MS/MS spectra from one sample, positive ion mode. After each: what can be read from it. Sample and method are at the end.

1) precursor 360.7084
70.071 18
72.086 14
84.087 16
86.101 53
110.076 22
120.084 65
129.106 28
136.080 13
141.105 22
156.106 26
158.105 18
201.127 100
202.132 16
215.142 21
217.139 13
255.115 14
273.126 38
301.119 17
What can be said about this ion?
Unknown. Elutes at 3.5 min.

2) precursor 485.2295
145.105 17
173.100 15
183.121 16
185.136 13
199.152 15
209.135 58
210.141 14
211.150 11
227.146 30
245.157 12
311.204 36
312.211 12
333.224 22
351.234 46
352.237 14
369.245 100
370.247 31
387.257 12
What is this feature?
Tentative composition C24H38O8P+. Much of the strong signal is not assigned to this ion. Elutes at 4.5 min.

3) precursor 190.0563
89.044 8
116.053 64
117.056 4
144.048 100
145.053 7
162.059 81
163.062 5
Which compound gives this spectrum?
C7H12NO3S+; most likely C7H11NO3S as [M+H]+. No structure assigned. Elutes at 3.7 min.
Annotated peaks: 89.044 = C4H9S+; 116.053 = C5H10NS+; 144.048 = C6H10NOS+; 162.059 = C6H12NO2S+

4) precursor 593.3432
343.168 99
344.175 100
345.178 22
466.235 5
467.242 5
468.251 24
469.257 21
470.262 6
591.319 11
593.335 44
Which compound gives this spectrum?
C33H45N4O6+; most likely C33H44N4O6 as [M+H]+. No structure assigned. Likely class: Tetrapyrroles and derivatives. Elutes at 4.4 min.
Structure candidates for C33H44N4O6 [M+H]+, most likely first: CCC1=C(C)C(=O)NC1CC1=NC(=Cc2[nH]c(CC3NC(=O)C(CC)C3C)c(C)c2CCC(=O)O)C(CCC(=O)O)=C1C (in silico) (12%); CCC=C(C)C(Cc1[nH]c(C=C2N=C(CC3NC(=O)C(C)=C3CC)C(C)=C2CCC(=O)O)c(CCC(=O)O)c1C)NC=O (4%); other (84%)
Annotated peaks: 343.168 = C19H23N2O4+; 466.235 = C26H32N3O5+; 467.242 = C28H35O6+; 468.251 = C26H34N3O5+; 469.257 = C28H37O6+; 593.335 = C33H45N4O6+ (precursor)

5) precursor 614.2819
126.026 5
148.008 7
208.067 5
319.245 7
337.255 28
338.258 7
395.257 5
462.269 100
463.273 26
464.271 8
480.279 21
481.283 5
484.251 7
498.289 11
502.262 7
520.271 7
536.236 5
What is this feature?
Tentative composition C33H41N3NaO7+. Another ion of the same compound would help confirm this. Elutes at 4.2 min.
Annotated peaks: 319.245 = C24H31+; 462.269 = C29H36NO4+; 536.236 = C27H35N3NaO7+

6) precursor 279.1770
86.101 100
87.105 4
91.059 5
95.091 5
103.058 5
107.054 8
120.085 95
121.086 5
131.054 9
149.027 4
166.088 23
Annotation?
Tentative composition C20H23O+. May be an in-source fragment. Much of the strong signal is not assigned to this ion. Elutes at 3.8 min.

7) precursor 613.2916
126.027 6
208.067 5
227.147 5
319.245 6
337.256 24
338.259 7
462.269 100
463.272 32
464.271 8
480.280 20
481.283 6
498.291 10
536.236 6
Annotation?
Tentative composition C26H49N2O10S2+. Elutes at 4.1 min.
Structure candidates for C26H45NO10S2 [M+NH4]+, most likely first: 3-Sulfocholyltaurine, CC(CCC(=O)NCCS(=O)(=O)O)C1CCC2C3C(O)CC4CC(OS(=O)(=O)O)CCC4(C)C3CC(O)C12C (42%); CC(CCC(=O)NCCS(=O)(=O)O)C1CCC2C3C(OS(=O)(=O)O)CC4CC(O)CCC4(C)C3CC(O)C12C (6%); other (52%)
Annotated peaks: 208.067 = C7H14NO4S+; 227.147 = C13H23OS+; 498.291 = C23H48NO6S2+; 536.236 = C24H42NO8S2+

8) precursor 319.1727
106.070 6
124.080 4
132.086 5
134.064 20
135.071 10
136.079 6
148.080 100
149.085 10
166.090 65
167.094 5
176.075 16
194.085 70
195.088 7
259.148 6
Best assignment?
Formula candidates: C14H27N2O4S+ 0.17. Elutes at 4.1 min.

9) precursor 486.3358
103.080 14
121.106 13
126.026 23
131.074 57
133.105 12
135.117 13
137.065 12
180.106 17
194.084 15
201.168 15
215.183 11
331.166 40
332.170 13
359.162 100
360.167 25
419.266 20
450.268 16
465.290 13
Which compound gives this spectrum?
No annotation. Elutes at 4.7 min.

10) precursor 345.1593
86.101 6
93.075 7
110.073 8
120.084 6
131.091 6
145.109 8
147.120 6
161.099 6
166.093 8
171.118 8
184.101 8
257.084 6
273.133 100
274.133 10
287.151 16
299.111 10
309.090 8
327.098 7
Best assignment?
Not annotated. Elutes at 3.9 min.

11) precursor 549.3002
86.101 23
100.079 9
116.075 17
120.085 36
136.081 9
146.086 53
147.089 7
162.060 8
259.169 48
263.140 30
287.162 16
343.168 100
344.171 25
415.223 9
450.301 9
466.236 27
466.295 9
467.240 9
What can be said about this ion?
Tentative composition C27H41N4O8+. This scan alone may not settle the call. Elutes at 3.9 min.
Annotated peaks: 263.140 = C14H19N2O3+; 287.162 = C13H23N2O5+; 343.168 = C19H23N2O4+; 450.301 = C24H40N3O5+; 466.236 = C26H32N3O5+; 466.295 = C24H40N3O6+

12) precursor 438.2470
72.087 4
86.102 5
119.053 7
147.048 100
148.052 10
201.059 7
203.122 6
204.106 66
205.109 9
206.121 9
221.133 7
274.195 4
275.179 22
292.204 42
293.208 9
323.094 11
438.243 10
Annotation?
Formula candidates: C22H36N3O4S+ 0.11. Elutes at 3.6 min.

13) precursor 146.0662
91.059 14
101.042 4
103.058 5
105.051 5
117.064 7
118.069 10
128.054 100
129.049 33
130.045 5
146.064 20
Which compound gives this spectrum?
C6H12NOS+; most likely C6H11NOS as [M+H]+. No structure assigned. Elutes at 3.8 min.
Annotated peaks: 91.059 = C4H11S+; 101.042 = C5H9S+; 103.058 = C5H11S+; 118.069 = C5H12NS+; 128.054 = C6H10NS+; 146.064 = C6H12NOS+ (precursor)

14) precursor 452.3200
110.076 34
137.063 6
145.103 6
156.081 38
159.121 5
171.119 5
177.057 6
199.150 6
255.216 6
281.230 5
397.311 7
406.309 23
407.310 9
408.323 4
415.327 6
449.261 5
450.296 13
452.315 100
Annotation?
No confident match or formula. Elutes at 4.6 min.

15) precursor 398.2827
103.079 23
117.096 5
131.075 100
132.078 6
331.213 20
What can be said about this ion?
Formula candidates: C21H40N3O2S+ 0.17. Elutes at 4.5 min.

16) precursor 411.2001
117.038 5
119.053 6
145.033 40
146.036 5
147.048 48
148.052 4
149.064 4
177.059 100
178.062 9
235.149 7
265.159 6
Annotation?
Formula candidates: C17H35N2O5S2+ 0.12. Elutes at 4.3 min.

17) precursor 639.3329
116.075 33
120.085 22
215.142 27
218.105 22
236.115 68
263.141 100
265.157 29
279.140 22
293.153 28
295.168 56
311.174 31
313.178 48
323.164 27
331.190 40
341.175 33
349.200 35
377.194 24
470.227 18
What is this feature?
Tentative composition C30H47N4O11+. This scan alone may not settle the call. Elutes at 3.7 min.
Annotated peaks: 218.105 = C9H16NO5+; 236.115 = C9H18NO6+; 263.141 = C14H19N2O3+; 265.157 = C14H21N2O3+; 279.140 = C19H19O2+; 295.168 = C15H23N2O4+; 313.178 = C15H25N2O5+; 377.194 = C16H29N2O8+

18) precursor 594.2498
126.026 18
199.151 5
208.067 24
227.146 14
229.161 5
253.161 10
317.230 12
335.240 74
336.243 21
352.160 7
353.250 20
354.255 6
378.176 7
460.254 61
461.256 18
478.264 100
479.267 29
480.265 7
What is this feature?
C26H44NO10S2+; most likely C26H43NO10S2 as [M+H]+. No structure assigned. Elutes at 4.1 min.
Annotated peaks: 229.161 = C16H21O+; 253.161 = C18H21O+

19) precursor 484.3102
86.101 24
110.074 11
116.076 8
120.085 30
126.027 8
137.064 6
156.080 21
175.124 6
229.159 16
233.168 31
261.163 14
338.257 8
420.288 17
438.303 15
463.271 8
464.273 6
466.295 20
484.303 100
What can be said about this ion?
Precursor loses CH2O2 to 438.303. Elutes at 4.1 min.

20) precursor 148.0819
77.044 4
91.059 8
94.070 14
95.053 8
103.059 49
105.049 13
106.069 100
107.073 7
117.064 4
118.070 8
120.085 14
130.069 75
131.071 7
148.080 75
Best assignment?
C6H14NOS+; most likely C6H13NOS as [M+H]+. No structure assigned. Elutes at 3.6 min.
Annotated peaks: 91.059 = C4H11S+; 103.059 = C5H11S+; 106.069 = C4H12NS+; 118.070 = C5H12NS+; 120.085 = C5H14NS+; 130.069 = C6H12NS+; 148.080 = C6H14NOS+ (precursor)

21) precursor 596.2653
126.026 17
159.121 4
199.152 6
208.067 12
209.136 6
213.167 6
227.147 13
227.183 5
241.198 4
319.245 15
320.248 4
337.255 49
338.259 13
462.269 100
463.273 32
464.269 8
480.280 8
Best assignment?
Tentatively 3-Sulfocholyltaurine, CC(CCC(=O)NCCS(=O)(=O)O)C1CCC2C3C(O)CC4CC(OS(=O)(=O)O)CCC4(C)C3CC(O)C12C or a related isomer (C26H45NO10S2, [M+H]+). Likely class: Steroids and steroid derivatives. Elutes at 4.1 min.
Structure candidates for C26H45NO10S2 [M+H]+, most likely first: 3-Sulfocholyltaurine, CC(CCC(=O)NCCS(=O)(=O)O)C1CCC2C3C(O)CC4CC(OS(=O)(=O)O)CCC4(C)C3CC(O)C12C (40%); CC(CCC(=O)NCCS(=O)(=O)O)C1CCC2C3C(OS(=O)(=O)O)CC4CC(O)CCC4(C)C3CC(O)C12C (13%); CC(CCC(=O)NCCS(=O)(=O)O)C1CCC2C3C(OS(=O)(=O)O)C(O)C4CC(O)CCC4(C)C3CCC12C (6%); other (41%)
Annotated peaks: 159.121 = C9H19S+; 199.152 = C12H23S+; 208.067 = C7H14NO4S+; 209.136 = C13H21S+; 213.167 = C13H25S+; 227.147 = C13H23OS+

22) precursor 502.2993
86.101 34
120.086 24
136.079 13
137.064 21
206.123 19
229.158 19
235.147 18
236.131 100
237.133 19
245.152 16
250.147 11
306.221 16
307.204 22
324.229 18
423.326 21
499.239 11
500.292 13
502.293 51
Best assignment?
No confident match or formula. Elutes at 3.6 min.

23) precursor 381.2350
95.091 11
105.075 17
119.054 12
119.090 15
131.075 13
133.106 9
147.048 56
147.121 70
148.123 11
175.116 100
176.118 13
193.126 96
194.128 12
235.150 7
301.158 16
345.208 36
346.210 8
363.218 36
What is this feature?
Unassigned. Elutes at 4.2 min.

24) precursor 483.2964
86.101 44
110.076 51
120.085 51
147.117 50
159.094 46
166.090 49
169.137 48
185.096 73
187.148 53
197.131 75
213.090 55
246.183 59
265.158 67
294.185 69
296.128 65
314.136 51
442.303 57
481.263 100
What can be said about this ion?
No annotation. Elutes at 3.4 min.

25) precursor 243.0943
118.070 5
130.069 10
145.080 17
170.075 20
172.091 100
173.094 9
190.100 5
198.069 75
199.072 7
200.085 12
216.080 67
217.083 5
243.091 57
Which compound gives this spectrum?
Formula candidates: C9H15N4O2S+ 0.11. Elutes at 3.8 min.

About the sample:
Species: Mus musculus
Acquired on: impact
Preparation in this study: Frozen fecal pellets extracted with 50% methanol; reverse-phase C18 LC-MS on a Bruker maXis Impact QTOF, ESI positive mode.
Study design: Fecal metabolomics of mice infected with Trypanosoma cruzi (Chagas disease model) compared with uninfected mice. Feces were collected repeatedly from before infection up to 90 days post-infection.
Health: Chagas disease (infected)
Infection phase: post
Time: day 17 post-infection
Method: LC-MS C18 positive ESI, maXis Impact
Material: feces
Treatment: Trypanosoma cruzi infection (CL+Luc)
Extract: 50% methanol
Latitude and longitude as deposited: 32.84 N, 117.26 W
